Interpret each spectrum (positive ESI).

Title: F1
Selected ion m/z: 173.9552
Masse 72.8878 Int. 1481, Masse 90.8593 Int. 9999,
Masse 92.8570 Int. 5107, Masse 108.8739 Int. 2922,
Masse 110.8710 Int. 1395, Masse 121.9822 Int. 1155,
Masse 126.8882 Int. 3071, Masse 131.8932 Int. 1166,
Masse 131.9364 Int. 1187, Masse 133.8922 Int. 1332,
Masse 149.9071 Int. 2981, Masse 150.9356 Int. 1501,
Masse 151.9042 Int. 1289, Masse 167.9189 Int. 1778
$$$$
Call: Likely inorganic or metal-containing ion. Confidence 0.80. tR 9.2 min.

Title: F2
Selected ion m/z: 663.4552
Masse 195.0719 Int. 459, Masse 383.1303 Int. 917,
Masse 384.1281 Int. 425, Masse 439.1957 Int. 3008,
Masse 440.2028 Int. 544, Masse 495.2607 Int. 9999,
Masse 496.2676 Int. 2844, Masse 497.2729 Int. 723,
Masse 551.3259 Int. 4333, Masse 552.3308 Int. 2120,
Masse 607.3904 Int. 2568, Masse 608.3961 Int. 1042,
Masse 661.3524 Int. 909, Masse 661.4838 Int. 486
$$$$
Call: Ion formula C42H64O4P+; adduct and structure open. This scan alone may not settle the call. Some main peaks are unassigned, so the spectrum may be mixed. tR 7.7 min.

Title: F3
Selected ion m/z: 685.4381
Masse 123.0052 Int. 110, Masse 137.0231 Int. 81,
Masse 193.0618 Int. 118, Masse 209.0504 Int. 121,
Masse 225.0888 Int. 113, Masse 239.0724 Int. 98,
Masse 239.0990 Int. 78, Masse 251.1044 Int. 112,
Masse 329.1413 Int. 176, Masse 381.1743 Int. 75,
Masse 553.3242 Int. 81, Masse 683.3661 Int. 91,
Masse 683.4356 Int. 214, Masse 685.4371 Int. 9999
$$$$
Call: Ion formula probably C42H63NaO4P+. Another ion of the same compound would help confirm this. tR 7.3 min.

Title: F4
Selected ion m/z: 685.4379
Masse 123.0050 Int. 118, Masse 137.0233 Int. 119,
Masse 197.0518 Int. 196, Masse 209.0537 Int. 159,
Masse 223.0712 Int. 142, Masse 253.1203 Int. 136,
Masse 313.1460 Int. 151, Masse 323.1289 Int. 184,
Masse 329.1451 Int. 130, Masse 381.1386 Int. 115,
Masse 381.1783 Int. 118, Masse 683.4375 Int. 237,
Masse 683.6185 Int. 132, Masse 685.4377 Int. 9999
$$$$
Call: Ion formula C42H63NaO4P+; adduct and structure open. Another ion of the same compound would help confirm this. tR 7.9 min.

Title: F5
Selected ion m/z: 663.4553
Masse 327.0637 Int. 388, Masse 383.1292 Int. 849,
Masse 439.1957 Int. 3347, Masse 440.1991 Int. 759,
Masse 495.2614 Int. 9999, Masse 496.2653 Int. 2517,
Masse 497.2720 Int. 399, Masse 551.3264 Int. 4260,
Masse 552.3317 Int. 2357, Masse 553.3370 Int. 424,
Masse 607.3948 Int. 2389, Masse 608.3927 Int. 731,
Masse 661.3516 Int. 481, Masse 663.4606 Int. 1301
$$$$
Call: Ion formula C42H64O4P+; adduct and structure open. This scan alone may not settle the call. tR 7.2 min.

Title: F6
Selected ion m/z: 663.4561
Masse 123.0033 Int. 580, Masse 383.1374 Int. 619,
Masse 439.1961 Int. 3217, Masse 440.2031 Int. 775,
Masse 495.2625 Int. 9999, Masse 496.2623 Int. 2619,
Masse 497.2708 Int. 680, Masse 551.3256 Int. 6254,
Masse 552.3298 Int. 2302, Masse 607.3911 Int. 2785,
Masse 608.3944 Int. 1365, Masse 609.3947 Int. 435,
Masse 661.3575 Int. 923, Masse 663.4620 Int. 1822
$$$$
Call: Ion formula C42H64O4P+; adduct and structure open. This scan alone may not settle the call. tR 7.8 min.

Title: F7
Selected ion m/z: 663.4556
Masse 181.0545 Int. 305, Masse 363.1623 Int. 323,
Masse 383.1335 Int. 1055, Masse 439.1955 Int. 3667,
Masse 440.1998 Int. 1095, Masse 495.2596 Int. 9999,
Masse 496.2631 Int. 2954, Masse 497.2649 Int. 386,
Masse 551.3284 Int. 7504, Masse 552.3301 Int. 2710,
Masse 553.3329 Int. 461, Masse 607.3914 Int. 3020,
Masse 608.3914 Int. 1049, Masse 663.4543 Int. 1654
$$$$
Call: Ion formula C42H64O4P+; adduct and structure open. This scan alone may not settle the call. Some main peaks are unassigned, so the spectrum may be mixed. tR 7.1 min.

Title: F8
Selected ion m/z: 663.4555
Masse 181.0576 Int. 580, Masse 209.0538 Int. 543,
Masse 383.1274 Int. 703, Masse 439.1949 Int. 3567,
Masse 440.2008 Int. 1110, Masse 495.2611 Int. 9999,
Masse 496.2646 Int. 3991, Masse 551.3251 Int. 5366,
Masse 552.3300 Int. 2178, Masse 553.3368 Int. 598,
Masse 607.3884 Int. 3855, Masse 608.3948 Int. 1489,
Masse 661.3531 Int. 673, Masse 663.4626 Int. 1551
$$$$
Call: Ion formula C42H64O4P+; adduct and structure open. This scan alone may not settle the call. tR 7.7 min.

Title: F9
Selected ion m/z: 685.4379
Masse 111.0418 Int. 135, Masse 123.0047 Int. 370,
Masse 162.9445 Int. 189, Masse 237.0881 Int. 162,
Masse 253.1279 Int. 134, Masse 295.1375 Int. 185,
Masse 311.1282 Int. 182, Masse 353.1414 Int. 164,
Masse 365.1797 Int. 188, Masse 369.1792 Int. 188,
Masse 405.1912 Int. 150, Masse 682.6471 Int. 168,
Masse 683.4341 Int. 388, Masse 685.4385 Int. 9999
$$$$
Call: Ion formula C42H63NaO4P+; adduct and structure open. Another ion of the same compound would help confirm this. tR 8.6 min.

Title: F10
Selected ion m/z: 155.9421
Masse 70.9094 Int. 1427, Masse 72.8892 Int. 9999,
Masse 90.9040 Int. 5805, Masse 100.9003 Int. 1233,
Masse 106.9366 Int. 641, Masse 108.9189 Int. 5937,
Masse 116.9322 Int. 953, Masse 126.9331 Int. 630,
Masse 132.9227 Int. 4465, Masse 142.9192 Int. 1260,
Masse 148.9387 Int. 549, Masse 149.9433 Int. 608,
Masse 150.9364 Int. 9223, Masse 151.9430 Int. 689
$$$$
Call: Likely inorganic or metal-containing ion. Confidence 0.80. tR 9.2 min.

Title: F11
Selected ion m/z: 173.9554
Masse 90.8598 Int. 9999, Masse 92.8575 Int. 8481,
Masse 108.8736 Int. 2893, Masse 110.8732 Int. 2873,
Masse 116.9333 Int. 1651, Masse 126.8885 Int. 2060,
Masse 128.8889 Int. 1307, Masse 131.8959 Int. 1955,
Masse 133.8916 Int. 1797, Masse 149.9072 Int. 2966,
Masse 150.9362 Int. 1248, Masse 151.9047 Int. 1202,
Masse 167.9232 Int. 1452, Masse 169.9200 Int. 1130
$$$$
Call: Likely inorganic or metal-containing ion. Confidence 0.80. tR 9.1 min.

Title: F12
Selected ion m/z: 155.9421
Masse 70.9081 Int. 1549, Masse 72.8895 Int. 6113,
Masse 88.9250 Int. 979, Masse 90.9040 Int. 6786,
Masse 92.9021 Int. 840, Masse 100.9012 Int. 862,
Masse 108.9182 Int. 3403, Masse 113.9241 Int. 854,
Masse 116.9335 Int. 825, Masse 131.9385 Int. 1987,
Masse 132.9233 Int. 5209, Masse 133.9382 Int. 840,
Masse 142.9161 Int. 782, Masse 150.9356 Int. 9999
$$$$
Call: Likely inorganic or metal-containing ion. Confidence 0.80. tR 9.2 min.

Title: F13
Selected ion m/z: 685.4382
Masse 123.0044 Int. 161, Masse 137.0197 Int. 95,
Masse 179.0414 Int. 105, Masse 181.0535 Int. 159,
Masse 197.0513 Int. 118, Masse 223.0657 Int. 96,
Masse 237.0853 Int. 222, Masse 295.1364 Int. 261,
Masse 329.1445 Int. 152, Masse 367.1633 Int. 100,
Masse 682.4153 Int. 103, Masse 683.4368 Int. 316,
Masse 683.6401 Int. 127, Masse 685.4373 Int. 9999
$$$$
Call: Ion formula C42H63NaO4P+; adduct and structure open. Another ion of the same compound would help confirm this. tR 8.5 min.

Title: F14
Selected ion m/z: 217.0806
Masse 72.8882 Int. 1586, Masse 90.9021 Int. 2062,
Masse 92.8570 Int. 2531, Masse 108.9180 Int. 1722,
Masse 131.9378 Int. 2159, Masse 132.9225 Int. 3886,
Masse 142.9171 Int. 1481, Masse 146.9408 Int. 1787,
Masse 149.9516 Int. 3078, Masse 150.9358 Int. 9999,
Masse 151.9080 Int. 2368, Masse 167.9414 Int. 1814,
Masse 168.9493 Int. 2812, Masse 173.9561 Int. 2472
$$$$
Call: Likely inorganic or metal-containing ion. Confidence 0.80. tR 9.2 min.

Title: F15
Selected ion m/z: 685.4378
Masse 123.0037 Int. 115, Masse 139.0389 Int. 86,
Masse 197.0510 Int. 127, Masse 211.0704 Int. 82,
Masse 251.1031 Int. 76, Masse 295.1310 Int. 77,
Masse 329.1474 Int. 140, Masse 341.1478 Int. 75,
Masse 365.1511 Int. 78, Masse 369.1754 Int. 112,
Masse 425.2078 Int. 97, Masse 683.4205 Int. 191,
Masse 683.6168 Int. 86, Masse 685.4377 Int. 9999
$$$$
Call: Ion formula probably C42H63NaO4P+. Another ion of the same compound would help confirm this. tR 7.2 min.

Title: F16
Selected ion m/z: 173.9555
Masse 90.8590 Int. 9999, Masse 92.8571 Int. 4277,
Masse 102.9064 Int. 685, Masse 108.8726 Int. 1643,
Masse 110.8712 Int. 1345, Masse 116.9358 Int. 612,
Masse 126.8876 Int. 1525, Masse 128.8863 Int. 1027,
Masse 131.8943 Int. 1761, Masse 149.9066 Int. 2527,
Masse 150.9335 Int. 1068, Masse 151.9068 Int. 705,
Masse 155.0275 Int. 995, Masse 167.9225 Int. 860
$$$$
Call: Likely inorganic or metal-containing ion. Confidence 0.80. tR 9.2 min.

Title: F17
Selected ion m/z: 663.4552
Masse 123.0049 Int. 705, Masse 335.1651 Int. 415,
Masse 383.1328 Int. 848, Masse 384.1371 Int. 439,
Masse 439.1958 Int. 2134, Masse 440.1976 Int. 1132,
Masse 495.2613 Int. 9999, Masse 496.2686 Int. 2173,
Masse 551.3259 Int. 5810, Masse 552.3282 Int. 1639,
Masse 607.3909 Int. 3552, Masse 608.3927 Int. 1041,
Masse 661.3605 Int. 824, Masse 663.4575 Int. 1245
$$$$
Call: Ion formula C42H64O4P+; adduct and structure open. This scan alone may not settle the call. tR 8.4 min.

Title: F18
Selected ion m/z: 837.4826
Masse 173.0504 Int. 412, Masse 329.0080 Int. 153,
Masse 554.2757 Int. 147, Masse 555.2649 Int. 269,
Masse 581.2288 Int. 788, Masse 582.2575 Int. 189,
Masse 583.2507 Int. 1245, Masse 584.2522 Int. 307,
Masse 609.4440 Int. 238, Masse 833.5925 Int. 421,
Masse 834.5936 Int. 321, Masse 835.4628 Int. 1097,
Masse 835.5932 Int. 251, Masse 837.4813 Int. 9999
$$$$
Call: No confident match or formula. tR 8.7 min.

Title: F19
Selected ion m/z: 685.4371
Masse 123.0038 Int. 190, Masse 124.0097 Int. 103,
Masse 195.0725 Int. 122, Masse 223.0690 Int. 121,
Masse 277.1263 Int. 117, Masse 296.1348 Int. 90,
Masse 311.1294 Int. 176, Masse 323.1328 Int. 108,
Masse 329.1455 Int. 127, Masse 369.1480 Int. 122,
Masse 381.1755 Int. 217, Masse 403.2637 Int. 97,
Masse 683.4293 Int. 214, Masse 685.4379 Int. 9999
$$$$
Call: Ion formula C42H63NaO4P+; adduct and structure open. Another ion of the same compound would help confirm this. tR 7.9 min.

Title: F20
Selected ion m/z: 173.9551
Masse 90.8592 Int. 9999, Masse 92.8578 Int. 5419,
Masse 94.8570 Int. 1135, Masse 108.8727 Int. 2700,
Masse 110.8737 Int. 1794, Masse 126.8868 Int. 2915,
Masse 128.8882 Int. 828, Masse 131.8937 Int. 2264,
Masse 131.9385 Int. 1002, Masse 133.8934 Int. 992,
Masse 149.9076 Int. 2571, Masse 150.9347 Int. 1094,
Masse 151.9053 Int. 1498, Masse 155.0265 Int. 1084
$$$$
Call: Likely inorganic or metal-containing ion. Confidence 0.80. tR 9.1 min.

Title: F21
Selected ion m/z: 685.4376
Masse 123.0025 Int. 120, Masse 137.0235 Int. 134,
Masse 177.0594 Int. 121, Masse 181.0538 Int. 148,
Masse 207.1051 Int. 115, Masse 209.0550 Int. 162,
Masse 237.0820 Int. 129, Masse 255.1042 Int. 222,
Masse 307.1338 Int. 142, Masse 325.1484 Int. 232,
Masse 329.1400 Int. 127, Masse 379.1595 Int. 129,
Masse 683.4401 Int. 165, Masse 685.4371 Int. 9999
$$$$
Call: Ion formula C42H63NaO4P+; adduct and structure open. Another ion of the same compound would help confirm this. tR 7.9 min.

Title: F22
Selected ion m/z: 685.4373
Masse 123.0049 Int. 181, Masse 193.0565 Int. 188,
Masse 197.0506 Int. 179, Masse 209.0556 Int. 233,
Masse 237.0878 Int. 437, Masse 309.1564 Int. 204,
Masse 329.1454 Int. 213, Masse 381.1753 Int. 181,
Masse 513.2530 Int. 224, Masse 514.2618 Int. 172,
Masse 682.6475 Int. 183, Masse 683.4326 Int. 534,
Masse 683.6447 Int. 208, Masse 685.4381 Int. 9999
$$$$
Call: Ion formula C42H63NaO4P+; adduct and structure open. Another ion of the same compound would help confirm this. tR 8.6 min.

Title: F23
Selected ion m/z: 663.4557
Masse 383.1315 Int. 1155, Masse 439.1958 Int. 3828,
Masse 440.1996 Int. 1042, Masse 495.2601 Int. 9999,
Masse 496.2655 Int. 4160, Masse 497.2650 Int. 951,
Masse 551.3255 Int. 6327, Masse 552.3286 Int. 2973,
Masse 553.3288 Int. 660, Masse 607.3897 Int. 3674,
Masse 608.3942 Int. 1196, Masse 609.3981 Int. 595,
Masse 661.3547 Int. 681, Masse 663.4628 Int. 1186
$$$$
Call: Ion formula C42H64O4P+; adduct and structure open. This scan alone may not settle the call. Some main peaks are unassigned, so the spectrum may be mixed. tR 7.1 min.

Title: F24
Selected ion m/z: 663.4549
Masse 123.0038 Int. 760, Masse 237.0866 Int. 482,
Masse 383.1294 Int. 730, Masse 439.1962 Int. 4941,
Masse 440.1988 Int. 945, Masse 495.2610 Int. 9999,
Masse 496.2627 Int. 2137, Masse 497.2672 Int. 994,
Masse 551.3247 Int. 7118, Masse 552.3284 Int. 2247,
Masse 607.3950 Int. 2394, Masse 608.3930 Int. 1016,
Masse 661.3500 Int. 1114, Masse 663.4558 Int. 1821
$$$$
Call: Ion formula C42H64O4P+; adduct and structure open. This scan alone may not settle the call. tR 8.4 min.

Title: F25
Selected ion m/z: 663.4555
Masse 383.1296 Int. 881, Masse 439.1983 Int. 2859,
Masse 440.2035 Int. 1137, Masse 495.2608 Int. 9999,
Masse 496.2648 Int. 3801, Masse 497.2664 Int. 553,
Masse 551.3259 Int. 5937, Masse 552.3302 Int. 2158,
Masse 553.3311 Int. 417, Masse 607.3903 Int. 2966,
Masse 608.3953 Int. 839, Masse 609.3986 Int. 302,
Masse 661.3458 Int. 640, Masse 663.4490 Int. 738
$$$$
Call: Ion formula C42H64O4P+; adduct and structure open. This scan alone may not settle the call. Some main peaks are unassigned, so the spectrum may be mixed. tR 7.1 min.

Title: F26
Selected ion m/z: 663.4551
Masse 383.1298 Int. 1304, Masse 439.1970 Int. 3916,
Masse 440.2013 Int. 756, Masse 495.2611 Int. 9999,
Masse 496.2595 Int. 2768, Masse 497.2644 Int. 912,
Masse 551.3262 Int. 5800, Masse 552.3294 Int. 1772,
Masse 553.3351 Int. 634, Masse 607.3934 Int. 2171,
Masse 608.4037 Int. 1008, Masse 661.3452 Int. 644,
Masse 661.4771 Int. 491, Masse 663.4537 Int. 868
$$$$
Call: Ion formula C42H64O4P+; adduct and structure open. This scan alone may not settle the call. tR 7.7 min.

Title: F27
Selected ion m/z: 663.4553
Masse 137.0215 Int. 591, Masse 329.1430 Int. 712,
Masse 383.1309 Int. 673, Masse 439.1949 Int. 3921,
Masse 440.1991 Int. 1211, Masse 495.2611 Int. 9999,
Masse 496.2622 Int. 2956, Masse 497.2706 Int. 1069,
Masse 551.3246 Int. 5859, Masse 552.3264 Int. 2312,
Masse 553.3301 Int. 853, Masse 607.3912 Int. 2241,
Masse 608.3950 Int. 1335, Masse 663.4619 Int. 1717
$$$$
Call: Ion formula C42H64O4P+; adduct and structure open. This scan alone may not settle the call. tR 8.3 min.

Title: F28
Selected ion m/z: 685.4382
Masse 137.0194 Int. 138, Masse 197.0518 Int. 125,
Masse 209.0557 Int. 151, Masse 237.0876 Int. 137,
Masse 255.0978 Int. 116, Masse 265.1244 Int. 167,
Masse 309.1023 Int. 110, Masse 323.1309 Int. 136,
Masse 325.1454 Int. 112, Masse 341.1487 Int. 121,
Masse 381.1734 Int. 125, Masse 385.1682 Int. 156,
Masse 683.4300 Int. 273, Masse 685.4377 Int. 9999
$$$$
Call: Ion formula probably C42H63NaO4P+. Another ion of the same compound would help confirm this. tR 8.0 min.

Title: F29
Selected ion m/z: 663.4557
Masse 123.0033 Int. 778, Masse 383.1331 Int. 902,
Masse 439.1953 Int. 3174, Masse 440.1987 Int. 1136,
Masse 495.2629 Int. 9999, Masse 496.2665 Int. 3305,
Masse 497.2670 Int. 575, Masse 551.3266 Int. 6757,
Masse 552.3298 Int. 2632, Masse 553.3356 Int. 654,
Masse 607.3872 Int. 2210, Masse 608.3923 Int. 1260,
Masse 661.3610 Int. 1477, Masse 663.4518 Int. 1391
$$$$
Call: Ion formula C42H64O4P+; adduct and structure open. This scan alone may not settle the call. tR 8.4 min.

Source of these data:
Sample origin: Pseudo-nitzschia multistriata
Instrument: impact HD
This injection: material: cells (endometabolome)
Data set: Pseudo-nitzschia multistriata
Keywords: Pseudo-nitzschia, Natural Products, Endometabolome, Exometabolome
